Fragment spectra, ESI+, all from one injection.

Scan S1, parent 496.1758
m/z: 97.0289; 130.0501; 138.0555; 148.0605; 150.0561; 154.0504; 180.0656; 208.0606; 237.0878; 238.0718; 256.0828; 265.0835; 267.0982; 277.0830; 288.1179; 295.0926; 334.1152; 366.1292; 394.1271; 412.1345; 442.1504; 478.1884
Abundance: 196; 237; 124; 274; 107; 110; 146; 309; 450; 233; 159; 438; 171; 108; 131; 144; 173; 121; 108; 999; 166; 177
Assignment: Small ions: 154.0504 C7H8NO3+, 138.0555 C7H8NO2+, 130.0501 C5H8NO3+, 97.0289 C5H5O2+. tR 2.4 min.

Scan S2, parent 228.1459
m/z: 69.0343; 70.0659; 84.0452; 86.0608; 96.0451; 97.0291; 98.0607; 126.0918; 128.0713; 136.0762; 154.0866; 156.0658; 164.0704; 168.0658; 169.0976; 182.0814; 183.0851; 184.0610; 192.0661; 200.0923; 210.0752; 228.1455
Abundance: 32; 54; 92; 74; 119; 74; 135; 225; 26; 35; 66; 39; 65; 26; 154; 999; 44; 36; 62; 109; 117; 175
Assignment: Tentative formulas, best first: C9H18N5O2+ 0.66. Under C9H18N5O2+: peaks explained: 169.0976 C8H13N2O2+, 126.0918 C7H12NO+, 98.0607 C5H8NO+, 97.0291 C5H5O2+, 96.0451 C5H6NO+, 86.0608 C4H8NO+, 84.0452 C4H6NO+, 70.0659 C4H8N+. tR 2.4 min.

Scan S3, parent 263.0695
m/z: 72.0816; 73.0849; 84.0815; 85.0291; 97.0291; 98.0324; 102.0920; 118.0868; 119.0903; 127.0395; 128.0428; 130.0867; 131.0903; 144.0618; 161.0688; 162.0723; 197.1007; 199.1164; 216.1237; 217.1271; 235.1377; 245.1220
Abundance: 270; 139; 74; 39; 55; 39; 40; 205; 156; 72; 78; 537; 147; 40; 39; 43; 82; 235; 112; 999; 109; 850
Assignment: Small ions: 130.0867 C6H12NO2+, 127.0395 C6H7O3+, 118.0868 C5H12NO2+, 97.0291 C5H5O2+, 84.0815 C5H10N+, 72.0816 C4H10N+. tR 2.4 min.

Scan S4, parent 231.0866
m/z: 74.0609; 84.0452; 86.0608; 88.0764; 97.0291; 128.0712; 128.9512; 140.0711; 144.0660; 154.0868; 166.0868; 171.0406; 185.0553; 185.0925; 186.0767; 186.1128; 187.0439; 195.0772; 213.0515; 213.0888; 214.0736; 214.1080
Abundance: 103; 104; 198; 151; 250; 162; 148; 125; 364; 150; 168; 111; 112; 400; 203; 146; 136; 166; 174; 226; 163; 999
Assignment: Small ions: 171.0406 C6H7N2O4+, 154.0868 C8H12NO2+, 140.0711 C7H10NO2+, 128.0712 C6H10NO2+, 97.0291 C5H5O2+, 88.0764 C4H10NO+, 86.0608 C4H8NO+, 84.0452 C4H6NO+, 74.0609 C3H8NO+. tR 2.4 min.

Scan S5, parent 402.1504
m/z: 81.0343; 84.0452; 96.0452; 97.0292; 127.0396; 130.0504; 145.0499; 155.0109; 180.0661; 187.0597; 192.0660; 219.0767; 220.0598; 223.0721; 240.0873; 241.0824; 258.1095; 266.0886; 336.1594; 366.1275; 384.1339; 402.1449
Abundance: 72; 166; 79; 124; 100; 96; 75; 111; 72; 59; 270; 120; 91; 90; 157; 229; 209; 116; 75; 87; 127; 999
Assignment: Small ions: 130.0504 C5H8NO3+, 127.0396 C6H7O3+, 97.0292 C5H5O2+, 96.0452 C5H6NO+, 84.0452 C4H6NO+, 81.0343 C5H5O+. tR 2.4 min.

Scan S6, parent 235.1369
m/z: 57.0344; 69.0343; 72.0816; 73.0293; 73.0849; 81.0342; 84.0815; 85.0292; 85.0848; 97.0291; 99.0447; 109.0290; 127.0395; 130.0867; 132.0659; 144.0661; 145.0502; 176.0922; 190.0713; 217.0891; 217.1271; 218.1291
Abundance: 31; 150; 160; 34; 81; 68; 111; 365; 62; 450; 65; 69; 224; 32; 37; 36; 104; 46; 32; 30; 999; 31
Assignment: Best ion formula, uncertain: C10H20NO5+. The selected precursor is its M+1 isotope peak. tR 2.4 min.

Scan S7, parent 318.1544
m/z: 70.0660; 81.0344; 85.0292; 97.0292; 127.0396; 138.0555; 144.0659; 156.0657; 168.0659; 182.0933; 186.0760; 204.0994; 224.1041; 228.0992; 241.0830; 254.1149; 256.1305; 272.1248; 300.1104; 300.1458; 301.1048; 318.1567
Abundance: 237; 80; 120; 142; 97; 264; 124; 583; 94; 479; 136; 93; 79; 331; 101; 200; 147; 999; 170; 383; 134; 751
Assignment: Precursor loses H2O to 300.1458. Small ions: 144.0659 C6H10NO3+, 138.0555 C7H8NO2+, 127.0396 C6H7O3+, 97.0292 C5H5O2+, 85.0292 C4H5O2+, 81.0344 C5H5O+, 70.0660 C4H8N+. tR 2.4 min.

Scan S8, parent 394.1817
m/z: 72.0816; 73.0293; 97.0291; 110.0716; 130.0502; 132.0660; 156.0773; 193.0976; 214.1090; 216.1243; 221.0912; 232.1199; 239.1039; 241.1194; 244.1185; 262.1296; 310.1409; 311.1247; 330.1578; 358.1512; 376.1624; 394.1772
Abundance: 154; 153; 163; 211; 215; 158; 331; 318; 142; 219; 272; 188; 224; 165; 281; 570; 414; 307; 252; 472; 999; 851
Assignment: Small ions: 156.0773 C6H10N3O2+, 132.0660 C5H10NO3+, 130.0502 C5H8NO3+, 110.0716 C5H8N3+, 97.0291 C5H5O2+, 73.0293 C3H5O2+, 72.0816 C4H10N+. tR 2.4 min.

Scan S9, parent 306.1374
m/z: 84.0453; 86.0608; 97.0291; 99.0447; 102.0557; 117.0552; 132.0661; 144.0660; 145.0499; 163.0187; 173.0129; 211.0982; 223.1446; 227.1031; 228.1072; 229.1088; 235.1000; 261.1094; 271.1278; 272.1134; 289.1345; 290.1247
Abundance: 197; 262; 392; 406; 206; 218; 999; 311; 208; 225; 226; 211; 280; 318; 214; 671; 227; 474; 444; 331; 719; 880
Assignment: Small ions: 144.0660 C6H10NO3+, 132.0661 C5H10NO3+, 117.0552 C5H9O3+, 102.0557 C4H8NO2+, 99.0447 C5H7O2+, 97.0291 C5H5O2+, 86.0608 C4H8NO+, 84.0453 C4H6NO+. tR 2.4 min.

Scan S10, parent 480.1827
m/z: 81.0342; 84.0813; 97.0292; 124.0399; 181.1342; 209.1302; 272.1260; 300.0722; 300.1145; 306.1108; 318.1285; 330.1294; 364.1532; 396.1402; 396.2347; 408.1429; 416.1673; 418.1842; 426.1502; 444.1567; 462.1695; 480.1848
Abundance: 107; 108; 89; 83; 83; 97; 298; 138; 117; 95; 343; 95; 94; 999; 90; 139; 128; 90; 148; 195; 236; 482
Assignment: Best ion formula, uncertain: C18H30N3O12+. tR 2.4 min.
Peak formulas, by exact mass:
- m/z 81.0342 C5H5O+
- m/z 84.0813 C5H10N+
- m/z 97.0292 C5H5O2+
- m/z 124.0399 C6H6NO2+
- m/z 181.1342 C10H17N2O+
- m/z 209.1302 C11H17N2O2+
- m/z 272.1260 C11H18N3O5+
- m/z 300.0722 C12H14NO8+
- m/z 364.1532 C17H22N3O6+
- m/z 396.1402 C14H24N2O11+•
- m/z 408.1429 C18H22N3O8+ (H8O4 lost)
- m/z 416.1673 C17H26N3O9+ (CH2O2 + H2O lost)
- m/z 418.1842 C17H28N3O9+ (CH2O3 lost)
- m/z 426.1502 C15H26N2O12+•
- m/z 480.1848 C18H30N3O12+ precursor

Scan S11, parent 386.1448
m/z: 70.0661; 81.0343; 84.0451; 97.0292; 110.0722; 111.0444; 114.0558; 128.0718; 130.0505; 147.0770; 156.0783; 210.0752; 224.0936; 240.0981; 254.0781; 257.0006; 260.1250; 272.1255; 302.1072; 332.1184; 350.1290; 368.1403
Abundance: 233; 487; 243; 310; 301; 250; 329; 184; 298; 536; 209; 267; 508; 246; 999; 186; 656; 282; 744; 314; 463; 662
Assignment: Precursor loses C6H10O5 to 224.0936. Small ions: 147.0770 C5H11N2O3+, 130.0505 C5H8NO3+, 128.0718 C6H10NO2+, 114.0558 C5H8NO2+, 111.0444 C6H7O2+, 97.0292 C5H5O2+, 84.0451 C4H6NO+, 81.0343 C5H5O+, 70.0661 C4H8N+. tR 2.4 min.

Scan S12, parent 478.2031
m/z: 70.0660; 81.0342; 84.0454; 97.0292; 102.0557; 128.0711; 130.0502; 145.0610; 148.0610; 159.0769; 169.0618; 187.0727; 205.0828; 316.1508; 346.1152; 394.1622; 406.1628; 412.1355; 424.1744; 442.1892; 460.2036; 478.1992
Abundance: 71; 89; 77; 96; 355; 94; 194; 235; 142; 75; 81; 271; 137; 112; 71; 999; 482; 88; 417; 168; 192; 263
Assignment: Best ion formula, uncertain: C19H32N3O11+. This ion alone may not settle the call. tR 2.4 min.
Peak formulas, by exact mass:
- m/z 70.0660 C4H8N+
- m/z 81.0342 C5H5O+
- m/z 84.0454 C4H6NO+
- m/z 97.0292 C5H5O2+
- m/z 102.0557 C4H8NO2+
- m/z 128.0711 C6H10NO2+
- m/z 130.0502 C5H8NO3+
- m/z 145.0610 C5H9N2O3+
- m/z 148.0610 C5H10NO4+
- m/z 159.0769 C6H11N2O3+
- m/z 169.0618 C7H9N2O3+
- m/z 187.0727 C7H11N2O4+
- m/z 205.0828 C7H13N2O5+
- m/z 316.1508 C13H22N3O6+
- m/z 346.1152 C14H20NO9+
- m/z 394.1622 C18H24N3O7+ (CH8O4 lost)
- m/z 406.1628 C19H24N3O7+ (H8O4 lost)
- m/z 412.1355 C17H22N3O9+ (C2H10O2 lost)
- m/z 424.1744 C19H26N3O8+ (3 H2O lost)

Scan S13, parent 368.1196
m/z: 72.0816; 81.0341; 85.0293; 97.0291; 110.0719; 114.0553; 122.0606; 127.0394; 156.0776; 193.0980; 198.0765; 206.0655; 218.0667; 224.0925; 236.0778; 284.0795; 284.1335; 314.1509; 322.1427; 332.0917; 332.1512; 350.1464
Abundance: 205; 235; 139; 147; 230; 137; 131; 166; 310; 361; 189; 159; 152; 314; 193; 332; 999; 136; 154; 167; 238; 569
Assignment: Precursor loses C5H8O4 to 236.0778. Small ions: 156.0776 C6H10N3O2+, 127.0394 C6H7O3+, 122.0606 C7H8NO+, 114.0553 C5H8NO2+, 110.0719 C5H8N3+, 97.0291 C5H5O2+, 85.0293 C4H5O2+, 81.0341 C5H5O+, 72.0816 C4H10N+. tR 2.4 min.

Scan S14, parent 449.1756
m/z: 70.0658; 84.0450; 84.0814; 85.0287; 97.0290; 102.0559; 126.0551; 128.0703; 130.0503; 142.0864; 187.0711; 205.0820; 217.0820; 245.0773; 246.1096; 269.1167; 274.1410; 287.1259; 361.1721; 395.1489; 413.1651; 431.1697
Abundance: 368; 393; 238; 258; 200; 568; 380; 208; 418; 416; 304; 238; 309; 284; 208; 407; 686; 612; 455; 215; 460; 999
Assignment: Small ions: 130.0503 C5H8NO3+, 102.0559 C4H8NO2+, 97.0290 C5H5O2+, 85.0287 C4H5O2+, 84.0814 C5H10N+, 84.0450 C4H6NO+, 70.0658 C4H8N+. tR 2.4 min.

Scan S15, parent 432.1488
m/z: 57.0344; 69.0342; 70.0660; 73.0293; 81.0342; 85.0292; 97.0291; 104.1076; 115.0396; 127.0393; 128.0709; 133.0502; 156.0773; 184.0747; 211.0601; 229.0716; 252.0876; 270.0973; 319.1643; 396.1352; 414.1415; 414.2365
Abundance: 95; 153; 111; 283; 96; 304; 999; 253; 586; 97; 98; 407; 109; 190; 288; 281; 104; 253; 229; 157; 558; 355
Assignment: Precursor loses H2O to 414.1415, C6H10O5 to 270.0973, C6H12O6 to 252.0876, C8H13NO5 to 229.0716. Small ions: 156.0773 C6H10N3O2+, 133.0502 C5H9O4+, 128.0709 C6H10NO2+, 127.0393 C6H7O3+, 115.0396 C5H7O3+, 104.1076 C5H14NO+, 97.0291 C5H5O2+, 85.0292 C4H5O2+, 81.0342 C5H5O+, 73.0293 C3H5O2+, 70.0660 C4H8N+, 69.0342 C4H5O+, 57.0344 C3H5O+. Tentative formulas, best first: C17H23N5NaO7+ 0.22. tR 2.4 min.

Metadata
Source given for the study: cereal vinegar sediment (food)
Mass spectrometer: Q Exactive HF-X
Extract: 80% methanol
Material: cereal vinegar sediment
Method: positive mode, HSS T3, Q Exactive HF-X
Title: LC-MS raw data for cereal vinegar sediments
